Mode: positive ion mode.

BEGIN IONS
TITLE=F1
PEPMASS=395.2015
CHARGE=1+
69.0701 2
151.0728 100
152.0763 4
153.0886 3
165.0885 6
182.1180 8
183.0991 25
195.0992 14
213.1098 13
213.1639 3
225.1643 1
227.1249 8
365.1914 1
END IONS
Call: Best ion formula, uncertain: C16H31N2O9+. A better scan would help confirm this. Retention time: 0.7 min.

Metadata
Organism: Alternaria
Instrument: Q Exactive
Study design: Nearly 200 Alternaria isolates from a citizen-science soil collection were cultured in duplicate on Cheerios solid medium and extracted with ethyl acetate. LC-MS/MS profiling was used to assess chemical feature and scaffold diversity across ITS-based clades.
Time: 3 weeks
Extract: ethyl acetate
Method: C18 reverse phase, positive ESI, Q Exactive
Material: fungal culture extract
Data set: Chemical and Genetic Fungal Diversity
Tags: LCMS, ALTERNARIA
Accession: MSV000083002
